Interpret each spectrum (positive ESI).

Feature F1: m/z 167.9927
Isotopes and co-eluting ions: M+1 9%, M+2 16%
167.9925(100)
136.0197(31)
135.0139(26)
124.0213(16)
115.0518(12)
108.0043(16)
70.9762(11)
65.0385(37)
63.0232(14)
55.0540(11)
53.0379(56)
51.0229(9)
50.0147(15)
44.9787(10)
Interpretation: Ion formula C7H6NS2+; adduct and structure open. May be an in-source fragment. RT = 636 s CE 20.

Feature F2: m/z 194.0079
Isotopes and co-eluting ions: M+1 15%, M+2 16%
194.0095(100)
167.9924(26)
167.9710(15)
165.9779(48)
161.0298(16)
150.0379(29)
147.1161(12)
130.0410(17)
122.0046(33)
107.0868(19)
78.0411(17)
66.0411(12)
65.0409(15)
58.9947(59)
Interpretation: Best ion formula, uncertain: C9H8NS2+. This ion alone may not settle the call. Estimated probability 0.79. RT = 637 s CE 20.
Annotated peaks: 58.9947 C2H3S+ | 122.0046 C6H4NS+ | 165.9779 C7H4NS2+ | 167.9924 C7H6NS2+ | 194.0095 C9H8NS2+ precursor

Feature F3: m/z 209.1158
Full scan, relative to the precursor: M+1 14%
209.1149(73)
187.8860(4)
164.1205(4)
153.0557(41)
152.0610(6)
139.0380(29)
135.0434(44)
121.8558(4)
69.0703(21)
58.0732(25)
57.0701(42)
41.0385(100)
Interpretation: C12H17O3+; most likely C12H16O3 as [M+H]+. No structure assigned. Estimated probability 0.70. RT = 637 s CE 20.
Annotated peaks: 41.0385 C3H5+ | 57.0701 C4H9+ | 69.0703 C5H9+ | 135.0434 C8H7O2+ | 139.0380 C7H7O3+ | 209.1149 C12H17O3+ precursor

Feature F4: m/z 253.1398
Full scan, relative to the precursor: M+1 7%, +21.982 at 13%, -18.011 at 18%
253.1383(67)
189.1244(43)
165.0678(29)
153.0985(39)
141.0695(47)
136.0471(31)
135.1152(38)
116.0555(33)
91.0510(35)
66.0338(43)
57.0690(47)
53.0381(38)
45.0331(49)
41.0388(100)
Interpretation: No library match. No formula scored well. Mass differences fit CH2O2 + H2O to 189.1244. Fragments with one fitting formula: 53.0381 C4H5+, 45.0331 C2H5O+, 41.0388 C3H5+. RT = 637 s CE 20.

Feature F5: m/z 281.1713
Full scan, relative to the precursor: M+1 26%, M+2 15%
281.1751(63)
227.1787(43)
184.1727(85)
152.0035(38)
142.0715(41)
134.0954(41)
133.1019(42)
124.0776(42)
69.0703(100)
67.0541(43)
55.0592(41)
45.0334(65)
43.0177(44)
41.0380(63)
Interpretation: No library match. No formula scored well. Fragments with one fitting formula: 134.0954 C9H12N+, 67.0541 C5H7+, 45.0334 C2H5O+, 43.0177 C2H3O+, 41.0380 C3H5+. RT = 637 s CE 20.

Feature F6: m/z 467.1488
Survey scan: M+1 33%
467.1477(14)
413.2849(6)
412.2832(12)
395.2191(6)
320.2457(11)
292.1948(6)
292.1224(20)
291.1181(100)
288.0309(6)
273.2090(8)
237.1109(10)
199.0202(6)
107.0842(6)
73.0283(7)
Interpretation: C20H28NaO11+; most likely C20H28O11 as [M+Na]+. No structure assigned. This scan alone may not settle the call. Estimated probability 0.80. RT = 637 s CE 20.
Ranked candidates for C20H28O11 [M+Na]+: CC12CCC(C(=O)OC3OC(C(=O)O)C(O)C(O)C3O)C(CCC(=O)O)C1CCC2=O, p=13% | other, p=87%
Annotated peaks: 73.0283 C3H5O2+ | 107.0842 C8H11+ | 199.0202 C6H8NaO6+ | 237.1109 C13H17O4+ | 291.1181 C14H20NaO5+ | 467.1477 C20H28NaO11+ precursor

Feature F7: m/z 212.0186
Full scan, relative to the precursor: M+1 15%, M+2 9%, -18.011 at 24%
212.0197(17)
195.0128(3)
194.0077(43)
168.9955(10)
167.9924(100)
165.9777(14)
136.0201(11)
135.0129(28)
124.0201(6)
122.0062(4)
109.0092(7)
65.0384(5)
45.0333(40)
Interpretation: Tentatively 2-(1,3-benzothiazol-2-ylsulfanyl)ethanol, OCCSc1nc2ccccc2s1 (C9H9NOS2, [M+H]+). Likely class: Benzothiazoles. Estimated probability 0.63. RT = 637 s CE 20.
Ranked candidates for C9H9NOS2 [M+H]+: 2-(1,3-benzothiazol-2-ylsulfanyl)ethanol, OCCSc1nc2ccccc2s1, p=63% | other, p=37%
Annotated peaks: 45.0333 C2H5O+ | 65.0384 C5H5+ | 122.0062 C6H4NS+ | 124.0201 C6H6NS+ | 135.0129 C7H5NS+• | 136.0201 C7H6NS+ | 165.9777 C7H4NS2+ | 167.9924 C7H6NS2+ | 194.0077 C9H8NS2+ | 212.0197 C9H10NOS2+ precursor

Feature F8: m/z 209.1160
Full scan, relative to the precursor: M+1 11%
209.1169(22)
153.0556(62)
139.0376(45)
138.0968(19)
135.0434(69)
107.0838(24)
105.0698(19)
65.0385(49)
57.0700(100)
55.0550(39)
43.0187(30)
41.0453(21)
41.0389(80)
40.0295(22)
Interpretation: Best ion formula, uncertain: C12H17O3+. Estimated probability 0.75. RT = 637 s CE 20.
Annotated peaks: 41.0389 C3H5+ | 55.0550 C4H7+ | 57.0700 C4H9+ | 65.0385 C5H5+ | 105.0698 C8H9+ | 135.0434 C8H7O2+ | 139.0376 C7H7O3+ | 209.1169 C12H17O3+ precursor

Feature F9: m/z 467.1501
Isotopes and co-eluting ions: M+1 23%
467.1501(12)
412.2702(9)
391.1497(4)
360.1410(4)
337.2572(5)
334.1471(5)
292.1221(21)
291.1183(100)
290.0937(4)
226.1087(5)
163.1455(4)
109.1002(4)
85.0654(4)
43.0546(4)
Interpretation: Best ion formula, uncertain: C20H28NaO11+. Estimated probability 0.75. RT = 637 s CE 20.
Annotated peaks: 43.0546 C3H7+ | 85.0654 C5H9O+ | 109.1002 C8H13+ | 291.1183 C14H20NaO5+ | 467.1501 C20H28NaO11+ precursor

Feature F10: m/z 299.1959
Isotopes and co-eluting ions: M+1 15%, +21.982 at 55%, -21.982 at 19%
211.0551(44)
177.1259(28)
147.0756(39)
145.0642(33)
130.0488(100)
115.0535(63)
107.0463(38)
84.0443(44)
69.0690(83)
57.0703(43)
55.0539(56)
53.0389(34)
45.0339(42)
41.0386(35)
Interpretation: Ion formula C15H27N2O4+; adduct and structure open. Likely class: Carboxylic acids and derivatives. This scan alone may not settle the call. Estimated probability 0.95. RT = 638 s CE 20.
Annotated peaks: 41.0386 C3H5+ | 45.0339 C2H5O+ | 53.0389 C4H5+ | 55.0539 C4H7+ | 57.0703 C4H9+ | 69.0690 C5H9+ | 84.0443 C4H6NO+ | 115.0535 C9H7+ | 130.0488 C5H8NO3+ | 145.0642 C10H9O+ | 147.0756 C5H11N2O3+ | 177.1259 C12H17O+

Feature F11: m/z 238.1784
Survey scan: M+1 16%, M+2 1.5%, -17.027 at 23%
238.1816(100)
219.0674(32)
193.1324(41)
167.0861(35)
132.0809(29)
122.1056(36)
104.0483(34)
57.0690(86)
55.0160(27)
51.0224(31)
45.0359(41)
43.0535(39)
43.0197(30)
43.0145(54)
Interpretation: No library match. No formula scored well. Fragments with one fitting formula: 57.0690 C4H9+, 51.0224 C4H3+, 43.0535 C3H7+. RT = 638 s CE 20.

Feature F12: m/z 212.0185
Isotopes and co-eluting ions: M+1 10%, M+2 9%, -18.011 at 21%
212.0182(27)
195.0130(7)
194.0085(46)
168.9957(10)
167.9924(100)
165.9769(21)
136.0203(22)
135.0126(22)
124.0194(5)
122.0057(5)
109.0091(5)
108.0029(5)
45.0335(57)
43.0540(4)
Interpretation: Tentatively 2-(1,3-benzothiazol-2-ylsulfanyl)ethanol, OCCSc1nc2ccccc2s1 (C9H9NOS2, [M+H]+). Likely class: Benzothiazoles. Estimated probability 0.63. RT = 638 s CE 20.
Ranked candidates for C9H9NOS2 [M+H]+: 2-(1,3-benzothiazol-2-ylsulfanyl)ethanol, OCCSc1nc2ccccc2s1, p=63% | other, p=37%
Annotated peaks: 43.0540 C3H7+ | 45.0335 C2H5O+ | 122.0057 C6H4NS+ | 135.0126 C7H5NS+• | 136.0203 C7H6NS+ | 165.9769 C7H4NS2+ | 167.9924 C7H6NS2+ | 194.0085 C9H8NS2+ | 212.0182 C9H10NOS2+ precursor

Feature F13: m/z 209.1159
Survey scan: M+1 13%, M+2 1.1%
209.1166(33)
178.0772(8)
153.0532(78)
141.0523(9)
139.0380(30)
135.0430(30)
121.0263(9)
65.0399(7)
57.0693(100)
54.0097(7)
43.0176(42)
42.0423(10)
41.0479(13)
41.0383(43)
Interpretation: C12H17O3+; most likely C12H16O3 as [M+H]+. No structure assigned. Estimated probability 0.71. RT = 638 s CE 20.
Annotated peaks: 41.0383 C3H5+ | 43.0176 C2H3O+ | 57.0693 C4H9+ | 135.0430 C8H7O2+ | 139.0380 C7H7O3+ | 153.0532 C8H9O3+ | 209.1166 C12H17O3+ precursor

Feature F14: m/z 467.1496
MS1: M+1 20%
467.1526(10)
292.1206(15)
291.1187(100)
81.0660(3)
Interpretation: C20H28NaO11+; most likely C20H28O11 as [M+Na]+. No structure assigned. This scan alone may not settle the call. Estimated probability 0.80. RT = 638 s CE 20.
Ranked candidates for C20H28O11 [M+Na]+: CC12CCC(C(=O)OC3OC(C(=O)O)C(O)C(O)C3O)C(CCC(=O)O)C1CCC2=O, p=13% | other, p=87%
Annotated peaks: 291.1187 C14H20NaO5+ | 467.1526 C20H28NaO11+ precursor

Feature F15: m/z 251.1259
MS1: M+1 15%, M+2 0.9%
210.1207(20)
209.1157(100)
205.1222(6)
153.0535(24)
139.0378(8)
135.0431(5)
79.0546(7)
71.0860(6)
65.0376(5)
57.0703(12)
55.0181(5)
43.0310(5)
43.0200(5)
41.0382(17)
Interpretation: C14H19O4+; most likely C14H18O4 as [M+H]+. No structure assigned. This scan alone may not settle the call. Estimated probability 0.72. RT = 638 s CE 20.
Annotated peaks: 41.0382 C3H5+ | 55.0181 C3H3O+ | 57.0703 C4H9+ | 65.0376 C5H5+ | 71.0860 C5H11+ | 79.0546 C6H7+ | 135.0431 C8H7O2+ | 139.0378 C7H7O3+ | 153.0535 C8H9O3+ | 205.1222 C13H17O2+ | 209.1157 C12H17O3+

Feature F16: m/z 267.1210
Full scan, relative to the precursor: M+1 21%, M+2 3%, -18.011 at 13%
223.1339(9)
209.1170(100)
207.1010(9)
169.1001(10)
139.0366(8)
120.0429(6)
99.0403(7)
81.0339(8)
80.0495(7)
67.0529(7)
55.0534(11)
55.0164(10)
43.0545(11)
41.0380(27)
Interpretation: Best ion formula, uncertain: C14H19O5+. Estimated probability 0.58. RT = 638 s CE 20.
Annotated peaks: 41.0380 C3H5+ | 43.0545 C3H7+ | 55.0534 C4H7+ | 81.0339 C5H5O+ | 169.1001 C13H13+ | 207.1010 C12H15O3+ | 209.1170 C12H17O3+

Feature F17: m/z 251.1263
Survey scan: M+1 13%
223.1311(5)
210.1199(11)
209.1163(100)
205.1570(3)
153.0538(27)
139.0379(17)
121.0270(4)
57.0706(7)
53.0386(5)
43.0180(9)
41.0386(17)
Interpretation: C14H19O4+; most likely C14H18O4 as [M+H]+. No structure assigned. This scan alone may not settle the call. Estimated probability 0.74. RT = 638 s CE 20.
Annotated peaks: 41.0386 C3H5+ | 43.0180 C2H3O+ | 53.0386 C4H5+ | 57.0706 C4H9+ | 121.0270 C7H5O2+ | 139.0379 C7H7O3+ | 153.0538 C8H9O3+ | 209.1163 C12H17O3+ | 223.1311 C13H19O3+

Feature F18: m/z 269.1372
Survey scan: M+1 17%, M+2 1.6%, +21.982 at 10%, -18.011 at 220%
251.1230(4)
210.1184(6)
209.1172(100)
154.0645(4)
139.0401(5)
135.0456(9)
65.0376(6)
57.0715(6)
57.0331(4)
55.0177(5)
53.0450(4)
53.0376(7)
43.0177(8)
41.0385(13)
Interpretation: Best ion formula, uncertain: C14H21O5+. Estimated probability 0.61. RT = 639 s CE 20.
Ranked candidates for C14H20O5 [M+H]+: CCCCCc1oc(CCC(=O)O)c(C(=O)O)c1C, p=48% | other, p=52%
Annotated peaks: 41.0385 C3H5+ | 43.0177 C2H3O+ | 53.0376 C4H5+ | 55.0177 C3H3O+ | 65.0376 C5H5+ | 209.1172 C12H17O3+

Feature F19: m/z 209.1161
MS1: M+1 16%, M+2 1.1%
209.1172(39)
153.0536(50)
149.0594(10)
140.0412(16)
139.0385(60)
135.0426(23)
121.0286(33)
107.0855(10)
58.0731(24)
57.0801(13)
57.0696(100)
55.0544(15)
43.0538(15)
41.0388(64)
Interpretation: C12H17O3+; most likely C12H16O3 as [M+H]+. No structure assigned. Estimated probability 0.71. RT = 639 s CE 20.
Annotated peaks: 41.0388 C3H5+ | 43.0538 C3H7+ | 55.0544 C4H7+ | 57.0696 C4H9+ | 107.0855 C8H11+ | 121.0286 C7H5O2+ | 135.0426 C8H7O2+ | 139.0385 C7H7O3+ | 149.0594 C9H9O2+ | 153.0536 C8H9O3+ | 209.1172 C12H17O3+ precursor

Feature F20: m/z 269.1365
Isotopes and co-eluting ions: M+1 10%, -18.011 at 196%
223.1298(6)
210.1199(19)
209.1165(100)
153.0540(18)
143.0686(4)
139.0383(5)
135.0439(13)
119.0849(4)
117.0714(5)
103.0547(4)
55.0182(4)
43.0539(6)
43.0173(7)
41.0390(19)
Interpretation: Best ion formula, uncertain: C14H21O5+. Estimated probability 0.61. RT = 639 s CE 20.
Ranked candidates for C14H20O5 [M+H]+: CCCCCc1oc(CCC(=O)O)c(C(=O)O)c1C, p=48% | other, p=52%
Annotated peaks: 41.0390 C3H5+ | 43.0173 C2H3O+ | 43.0539 C3H7+ | 55.0182 C3H3O+ | 103.0547 C8H7+ | 119.0849 C9H11+ | 135.0439 C8H7O2+ | 139.0383 C7H7O3+ | 153.0540 C8H9O3+ | 209.1165 C12H17O3+

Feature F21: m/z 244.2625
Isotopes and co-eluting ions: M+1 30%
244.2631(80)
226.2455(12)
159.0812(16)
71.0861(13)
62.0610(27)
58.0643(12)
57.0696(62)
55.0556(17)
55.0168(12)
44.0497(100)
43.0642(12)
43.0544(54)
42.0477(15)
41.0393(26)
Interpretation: Best ion formula, uncertain: C15H34NO+. This scan alone may not settle the call. Estimated probability 0.83. RT = 639 s CE 20.
Annotated peaks: 41.0393 C3H5+ | 43.0544 C3H7+ | 44.0497 C2H6N+ | 57.0696 C4H9+ | 58.0643 C3H8N+ | 71.0861 C5H11+ | 244.2631 C15H34NO+ precursor

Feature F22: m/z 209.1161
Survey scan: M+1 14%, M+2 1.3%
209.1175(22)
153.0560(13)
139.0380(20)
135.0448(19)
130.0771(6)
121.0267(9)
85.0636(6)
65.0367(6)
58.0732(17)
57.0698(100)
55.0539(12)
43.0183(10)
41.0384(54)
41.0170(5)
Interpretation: C12H17O3+; most likely C12H16O3 as [M+H]+. No structure assigned. Estimated probability 0.71. RT = 639 s CE 20.
Annotated peaks: 41.0384 C3H5+ | 43.0183 C2H3O+ | 55.0539 C4H7+ | 57.0698 C4H9+ | 85.0636 C5H9O+ | 139.0380 C7H7O3+ | 209.1175 C12H17O3+ precursor

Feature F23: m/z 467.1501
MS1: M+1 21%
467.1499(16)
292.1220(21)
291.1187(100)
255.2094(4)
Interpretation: Best ion formula, uncertain: C20H28NaO11+. Estimated probability 0.63. RT = 639 s CE 20.
Annotated peaks: 291.1187 C14H20NaO5+ | 467.1499 C20H28NaO11+ precursor

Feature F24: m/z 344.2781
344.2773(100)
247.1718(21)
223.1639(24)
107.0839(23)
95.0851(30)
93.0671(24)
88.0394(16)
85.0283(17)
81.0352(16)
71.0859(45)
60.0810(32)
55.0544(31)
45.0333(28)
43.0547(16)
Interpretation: Best ion formula, uncertain: C19H38NO4+. The spectrum may be mixed. RT = 640 s CE 20.

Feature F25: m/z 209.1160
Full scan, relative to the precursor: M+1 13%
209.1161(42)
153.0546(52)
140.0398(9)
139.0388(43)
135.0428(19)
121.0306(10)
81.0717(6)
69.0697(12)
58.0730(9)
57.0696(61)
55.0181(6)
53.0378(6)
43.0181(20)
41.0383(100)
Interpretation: C12H17O3+; most likely C12H16O3 as [M+H]+. No structure assigned. Estimated probability 0.72. RT = 640 s CE 20.
Annotated peaks: 41.0383 C3H5+ | 43.0181 C2H3O+ | 53.0378 C4H5+ | 55.0181 C3H3O+ | 57.0696 C4H9+ | 69.0697 C5H9+ | 135.0428 C8H7O2+ | 139.0388 C7H7O3+ | 153.0546 C8H9O3+ | 209.1161 C12H17O3+ precursor

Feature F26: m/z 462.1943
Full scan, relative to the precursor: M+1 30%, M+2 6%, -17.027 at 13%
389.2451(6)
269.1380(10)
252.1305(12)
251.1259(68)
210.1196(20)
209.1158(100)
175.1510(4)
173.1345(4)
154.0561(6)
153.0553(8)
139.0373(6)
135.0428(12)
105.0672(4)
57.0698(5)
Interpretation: C20H32NO11+; most likely C20H28O11 as [M+NH4]+. No structure assigned. This ion alone may not settle the call. Estimated probability 0.74. RT = 640 s CE 20.
Annotated peaks: 57.0698 C4H9+ | 135.0428 C8H7O2+ | 209.1158 C12H17O3+ | 251.1259 C14H19O4+ | 269.1380 C14H21O5+

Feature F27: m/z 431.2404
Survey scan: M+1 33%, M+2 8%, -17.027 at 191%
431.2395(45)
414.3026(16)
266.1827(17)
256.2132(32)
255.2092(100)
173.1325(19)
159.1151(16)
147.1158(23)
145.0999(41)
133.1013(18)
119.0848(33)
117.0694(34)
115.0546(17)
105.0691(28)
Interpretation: Best ion formula, uncertain: C25H35O6+. Estimated probability 0.80. RT = 640 s CE 20.
Annotated peaks: 105.0691 C8H9+ | 115.0546 C9H7+ | 117.0694 C9H9+ | 119.0848 C9H11+ | 133.1013 C10H13+ | 145.0999 C11H13+ | 147.1158 C11H15+ | 173.1325 C13H17+ | 255.2092 C19H27+ | 431.2395 C25H35O6+ precursor

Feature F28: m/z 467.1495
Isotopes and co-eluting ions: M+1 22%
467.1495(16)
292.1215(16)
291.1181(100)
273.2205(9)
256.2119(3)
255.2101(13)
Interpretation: Best ion formula, uncertain: C20H28NaO11+. Estimated probability 0.63. RT = 641 s CE 20.
Annotated peaks: 291.1181 C14H20NaO5+ | 467.1495 C20H28NaO11+ precursor

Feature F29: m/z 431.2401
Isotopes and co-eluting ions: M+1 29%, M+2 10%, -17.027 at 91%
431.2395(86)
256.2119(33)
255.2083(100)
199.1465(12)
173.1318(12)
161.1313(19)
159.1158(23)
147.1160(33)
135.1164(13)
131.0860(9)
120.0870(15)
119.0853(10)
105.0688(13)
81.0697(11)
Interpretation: Best ion formula, uncertain: C25H35O6+. This scan alone may not settle the call. RT = 641 s CE 20.

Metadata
Organism or sample type: Homo sapiens
Mass spectrometer: Bruker TIMS tof MS
Study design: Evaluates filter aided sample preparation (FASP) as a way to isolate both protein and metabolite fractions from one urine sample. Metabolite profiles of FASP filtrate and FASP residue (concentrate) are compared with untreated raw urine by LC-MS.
Extract: FASP residue (concentrate)
Material: urine
Sample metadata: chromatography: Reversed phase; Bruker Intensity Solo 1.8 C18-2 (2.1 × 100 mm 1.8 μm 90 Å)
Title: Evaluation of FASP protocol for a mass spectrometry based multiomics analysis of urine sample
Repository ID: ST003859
